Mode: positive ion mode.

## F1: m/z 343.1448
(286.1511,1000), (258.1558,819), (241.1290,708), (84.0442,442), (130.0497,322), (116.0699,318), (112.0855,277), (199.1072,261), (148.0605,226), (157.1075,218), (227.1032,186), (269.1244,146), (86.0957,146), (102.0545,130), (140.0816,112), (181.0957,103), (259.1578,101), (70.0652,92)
Low-mass fragments fit 116.0699 C5H10NO2+, 102.0545 C4H8NO2+, 86.0957 C5H12N+, 84.0442 C4H6NO+, 70.0652 C4H8N+. Often a marker: 84.0442 (glutamate or glutamine fragment); isomers are possible. RT = 85 s

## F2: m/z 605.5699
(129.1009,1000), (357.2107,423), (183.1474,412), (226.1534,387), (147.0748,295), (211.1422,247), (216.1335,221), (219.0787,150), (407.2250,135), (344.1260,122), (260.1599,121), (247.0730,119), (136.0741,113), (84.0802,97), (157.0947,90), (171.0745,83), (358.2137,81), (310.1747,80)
Low-mass fragments fit 84.0802 C5H10N+. RT = 165 s

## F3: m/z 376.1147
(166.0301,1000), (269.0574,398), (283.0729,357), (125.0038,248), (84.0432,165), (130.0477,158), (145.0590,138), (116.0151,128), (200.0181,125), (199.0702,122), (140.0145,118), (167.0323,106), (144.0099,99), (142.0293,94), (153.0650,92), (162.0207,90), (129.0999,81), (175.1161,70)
Candidate ion formulas, none certain: C14H22N3O7S+ 0.19. RT = 156 s

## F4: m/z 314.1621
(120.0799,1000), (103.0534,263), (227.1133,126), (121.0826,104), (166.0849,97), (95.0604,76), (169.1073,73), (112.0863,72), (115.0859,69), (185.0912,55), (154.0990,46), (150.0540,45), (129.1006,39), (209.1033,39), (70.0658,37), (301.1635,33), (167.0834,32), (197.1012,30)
Low-mass fragments fit 115.0859 C5H11N2O+, 103.0534 C8H7+, 95.0604 C5H7N2+. RT = 134 s

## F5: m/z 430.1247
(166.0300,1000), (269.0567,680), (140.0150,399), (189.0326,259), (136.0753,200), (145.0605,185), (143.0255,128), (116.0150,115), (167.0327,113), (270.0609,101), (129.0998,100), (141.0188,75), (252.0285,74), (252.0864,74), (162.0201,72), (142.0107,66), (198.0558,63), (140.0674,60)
Low-mass fragments fit 142.0107 C5H4NO4+. Candidate ion formulas, none certain: C17H24N3O8S+ 0.15. RT = 143 s

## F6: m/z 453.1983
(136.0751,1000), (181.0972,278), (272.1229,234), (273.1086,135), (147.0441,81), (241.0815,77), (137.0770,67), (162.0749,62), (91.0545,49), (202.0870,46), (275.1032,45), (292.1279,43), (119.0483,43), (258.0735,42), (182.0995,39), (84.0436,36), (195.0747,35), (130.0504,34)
Candidate ion formulas, none certain: C17H33N4O8S+ 0.27. RT = 72 s

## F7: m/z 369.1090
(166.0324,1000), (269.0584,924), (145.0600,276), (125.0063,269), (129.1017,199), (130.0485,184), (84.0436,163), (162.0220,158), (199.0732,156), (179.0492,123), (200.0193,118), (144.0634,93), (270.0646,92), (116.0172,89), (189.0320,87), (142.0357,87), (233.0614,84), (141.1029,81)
Mass differences fit C8H13NO5 to 166.0324. Low-mass fragments fit 84.0436 C4H6NO+. Often a marker: 84.0436 (glutamate or glutamine fragment); isomers are possible. Candidate ion formulas, none certain: C16H21N2O6S+ 0.39. RT = 100 s

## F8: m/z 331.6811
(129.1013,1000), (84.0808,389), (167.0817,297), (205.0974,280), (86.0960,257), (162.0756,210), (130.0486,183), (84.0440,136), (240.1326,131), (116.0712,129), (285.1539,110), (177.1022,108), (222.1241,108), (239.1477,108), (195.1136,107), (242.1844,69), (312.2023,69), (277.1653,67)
Low-mass fragments fit 130.0486 C5H8NO3+, 86.0960 C5H12N+, 84.0808 C5H10N+, 84.0440 C4H6NO+. Often a marker: 86.0960 (leucine or isoleucine immonium), 84.0808 (lysine or pipecolate immonium); isomers are possible. RT = 105 s

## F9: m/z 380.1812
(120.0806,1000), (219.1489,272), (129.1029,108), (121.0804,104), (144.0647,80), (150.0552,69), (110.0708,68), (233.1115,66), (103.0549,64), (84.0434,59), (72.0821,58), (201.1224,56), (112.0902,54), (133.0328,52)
Tentatively Asp-Val-Phe, CC(C)C(NC(=O)C(N)CC(=O)O)C(=O)NC(Cc1ccccc1)C(=O)O or a related isomer (C18H25N3O6, [M+H]+). Estimated probability 0.52. RT = 86 s.
Annotated peaks: m/z 233.1115 C9H17N2O5+; m/z 219.1489 C13H19N2O+; m/z 201.1224 C9H17N2O3+; m/z 144.0647 C6H10NO3+; m/z 110.0708 C5H8N3+; m/z 84.0434 C4H6NO+

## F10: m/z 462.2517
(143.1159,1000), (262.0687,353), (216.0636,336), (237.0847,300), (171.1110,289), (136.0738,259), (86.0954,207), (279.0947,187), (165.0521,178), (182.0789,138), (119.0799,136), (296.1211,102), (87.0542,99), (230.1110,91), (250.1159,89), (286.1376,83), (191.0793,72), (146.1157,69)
Low-mass fragments fit 87.0542 C3H7N2O+, 86.0954 C5H12N+. Often a marker: 86.0954 (leucine or isoleucine immonium); isomers are possible. RT = 160 s

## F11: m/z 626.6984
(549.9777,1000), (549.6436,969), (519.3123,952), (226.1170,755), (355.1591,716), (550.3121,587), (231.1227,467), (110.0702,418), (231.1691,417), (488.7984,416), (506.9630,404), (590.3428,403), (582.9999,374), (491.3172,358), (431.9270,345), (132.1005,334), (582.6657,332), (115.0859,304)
Low-mass fragments fit 115.0859 C5H11N2O+. RT = 166 s

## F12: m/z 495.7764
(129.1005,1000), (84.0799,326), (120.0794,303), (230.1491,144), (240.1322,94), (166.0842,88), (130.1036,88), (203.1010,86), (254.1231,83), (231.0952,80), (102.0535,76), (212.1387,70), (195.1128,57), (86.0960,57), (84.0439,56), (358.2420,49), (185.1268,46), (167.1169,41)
Low-mass fragments fit 102.0535 C4H8NO2+, 86.0960 C5H12N+, 84.0799 C5H10N+, 84.0439 C4H6NO+. Often a marker: 84.0799 (lysine or pipecolate immonium); isomers are possible. RT = 163 s

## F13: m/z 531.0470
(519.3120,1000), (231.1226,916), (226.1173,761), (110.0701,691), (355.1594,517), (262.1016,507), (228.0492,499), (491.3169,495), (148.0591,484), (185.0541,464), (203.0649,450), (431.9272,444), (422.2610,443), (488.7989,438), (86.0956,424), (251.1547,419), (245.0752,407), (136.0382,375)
Low-mass fragments fit 86.0956 C5H12N+. Often a marker: 86.0956 (leucine or isoleucine immonium); isomers are possible. RT = 166 s

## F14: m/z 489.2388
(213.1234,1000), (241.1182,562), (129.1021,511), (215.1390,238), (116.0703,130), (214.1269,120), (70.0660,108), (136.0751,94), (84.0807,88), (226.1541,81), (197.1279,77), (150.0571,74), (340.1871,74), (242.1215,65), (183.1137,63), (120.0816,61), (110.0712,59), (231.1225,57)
Low-mass fragments fit 116.0703 C5H10NO2+, 84.0807 C5H10N+, 70.0660 C4H8N+. Candidate ion formulas, none certain: C20H38N2NaO10+ 0.11. RT = 171 s

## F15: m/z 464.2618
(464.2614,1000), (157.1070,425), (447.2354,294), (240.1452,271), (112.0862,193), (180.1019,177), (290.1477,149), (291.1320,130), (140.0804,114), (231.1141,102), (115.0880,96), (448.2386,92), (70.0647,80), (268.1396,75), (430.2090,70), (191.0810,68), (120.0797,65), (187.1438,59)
Ion C21H34N7O5+, likely [M+H]+ of C21H33N7O5; structure open. Estimated probability 0.79. RT = 111 s.
Annotated peaks: m/z 464.2614 precursor; m/z 291.1320 C15H19N2O4+; m/z 290.1477 C15H20N3O3+; m/z 191.0810 C10H11N2O2+; m/z 187.1438 C9H19N2O2+; m/z 180.1019 C10H14NO2+; m/z 157.1070 C6H13N4O+; m/z 140.0804 C6H10N3O+; m/z 112.0862 C5H10N3+; m/z 70.0647 C4H8N+

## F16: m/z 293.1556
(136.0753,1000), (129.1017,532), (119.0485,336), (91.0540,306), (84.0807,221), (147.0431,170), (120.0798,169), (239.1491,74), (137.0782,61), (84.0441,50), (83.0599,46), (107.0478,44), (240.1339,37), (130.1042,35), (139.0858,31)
Low-mass fragments fit 91.0540 C7H7+, 84.0807 C5H10N+. Often a marker: 91.0540 (benzyl or tropylium), 84.0807 (lysine or pipecolate immonium); isomers are possible. RT = 100 s

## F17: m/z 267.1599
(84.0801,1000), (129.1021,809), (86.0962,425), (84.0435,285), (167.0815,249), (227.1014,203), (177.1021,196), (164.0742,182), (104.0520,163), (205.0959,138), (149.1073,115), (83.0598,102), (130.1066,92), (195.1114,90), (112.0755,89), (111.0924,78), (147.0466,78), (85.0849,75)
Low-mass fragments fit 86.0962 C5H12N+, 84.0801 C5H10N+, 83.0598 C4H7N2+. Often a marker: 86.0962 (leucine or isoleucine immonium), 84.0801 (lysine or pipecolate immonium); isomers are possible. RT = 93 s

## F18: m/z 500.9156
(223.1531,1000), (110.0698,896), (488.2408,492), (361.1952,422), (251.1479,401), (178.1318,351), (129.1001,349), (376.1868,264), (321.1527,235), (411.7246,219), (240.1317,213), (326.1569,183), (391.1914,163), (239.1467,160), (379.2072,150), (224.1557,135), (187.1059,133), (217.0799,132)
No confident match or formula. RT = 151 s

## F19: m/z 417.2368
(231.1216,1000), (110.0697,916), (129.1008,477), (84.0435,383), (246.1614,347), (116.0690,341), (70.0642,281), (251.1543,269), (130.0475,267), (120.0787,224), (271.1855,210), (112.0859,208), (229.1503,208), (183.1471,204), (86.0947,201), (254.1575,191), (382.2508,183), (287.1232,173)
Low-mass fragments fit 116.0690 C5H10NO2+, 86.0947 C5H12N+, 84.0435 C4H6NO+, 70.0642 C4H8N+. Often a marker: 86.0947 (leucine or isoleucine immonium), 84.0435 (glutamate or glutamine fragment), 70.0642 (proline immonium); isomers are possible. RT = 157 s

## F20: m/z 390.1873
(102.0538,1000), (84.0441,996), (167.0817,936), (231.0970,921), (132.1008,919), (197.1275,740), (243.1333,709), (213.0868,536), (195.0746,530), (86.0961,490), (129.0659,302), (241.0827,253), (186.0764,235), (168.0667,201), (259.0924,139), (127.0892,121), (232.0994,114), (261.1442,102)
Tentatively Glu-Glu-Ile, CCC(C)C(NC(=O)C(CCC(=O)O)NC(=O)C(N)CCC(=O)O)C(=O)O or a related isomer (C16H27N3O8, [M+H]+). Estimated probability 0.52. RT = 77 s.
Structure candidates for C16H27N3O8 [M+H]+, most likely first: Glu-Glu-Leu, CC(C)CC(NC(=O)C(CCC(=O)O)NC(=O)C(N)CCC(=O)O)C(=O)O (30%); Glu-Glu-Ile, CCC(C)C(NC(=O)C(CCC(=O)O)NC(=O)C(N)CCC(=O)O)C(=O)O (8%); other (62%)
Annotated peaks: m/z 243.1333 C11H19N2O4+; m/z 241.0827 C15H13O3+; m/z 231.0970 C9H15N2O5+; m/z 213.0868 C9H13N2O4+; m/z 197.1275 C10H17N2O2+; m/z 195.0746 C9H11N2O3+; m/z 132.1008 C6H14NO2+; m/z 129.0659 C5H9N2O2+; m/z 102.0538 C4H8NO2+; m/z 86.0961 C5H12N+; m/z 84.0441 C4H6NO+

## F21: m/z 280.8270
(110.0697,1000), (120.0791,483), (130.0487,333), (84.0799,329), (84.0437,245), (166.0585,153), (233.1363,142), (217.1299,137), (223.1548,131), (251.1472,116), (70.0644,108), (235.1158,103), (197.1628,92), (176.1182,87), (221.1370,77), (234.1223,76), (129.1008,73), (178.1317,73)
Low-mass fragments fit 70.0644 C4H8N+. RT = 146 s

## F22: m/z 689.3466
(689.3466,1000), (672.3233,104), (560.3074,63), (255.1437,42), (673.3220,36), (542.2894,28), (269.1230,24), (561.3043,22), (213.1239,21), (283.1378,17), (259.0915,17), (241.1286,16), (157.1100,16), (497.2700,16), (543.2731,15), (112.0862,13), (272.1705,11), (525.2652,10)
Mass differences fit C5H7NO3 to 560.3074. Candidate ion formulas, none certain: C38H49N4O8+ 0.23. RT = 81 s

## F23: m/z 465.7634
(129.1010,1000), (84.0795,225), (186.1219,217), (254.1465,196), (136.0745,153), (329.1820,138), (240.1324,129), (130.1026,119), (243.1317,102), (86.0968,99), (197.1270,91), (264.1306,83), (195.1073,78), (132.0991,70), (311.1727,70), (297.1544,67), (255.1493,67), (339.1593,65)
Low-mass fragments fit 86.0968 C5H12N+, 84.0795 C5H10N+. Often a marker: 84.0795 (lysine or pipecolate immonium); isomers are possible. RT = 145 s

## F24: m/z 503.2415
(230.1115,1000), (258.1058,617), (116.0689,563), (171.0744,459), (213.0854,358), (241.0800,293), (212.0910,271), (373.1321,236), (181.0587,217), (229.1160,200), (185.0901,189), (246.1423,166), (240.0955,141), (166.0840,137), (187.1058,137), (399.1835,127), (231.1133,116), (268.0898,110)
Low-mass fragments fit 116.0689 C5H10NO2+. RT = 157 s

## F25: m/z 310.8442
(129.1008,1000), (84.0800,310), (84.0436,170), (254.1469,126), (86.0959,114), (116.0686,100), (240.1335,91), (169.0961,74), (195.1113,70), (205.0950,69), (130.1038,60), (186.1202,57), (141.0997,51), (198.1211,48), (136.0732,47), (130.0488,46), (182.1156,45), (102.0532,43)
Low-mass fragments fit 86.0959 C5H12N+, 84.0800 C5H10N+, 84.0436 C4H6NO+. Often a marker: 84.0800 (lysine or pipecolate immonium), 84.0436 (glutamate or glutamine fragment); isomers are possible. RT = 144 s

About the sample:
Organism: Mus musculus
Mass spectrometer: impact
Study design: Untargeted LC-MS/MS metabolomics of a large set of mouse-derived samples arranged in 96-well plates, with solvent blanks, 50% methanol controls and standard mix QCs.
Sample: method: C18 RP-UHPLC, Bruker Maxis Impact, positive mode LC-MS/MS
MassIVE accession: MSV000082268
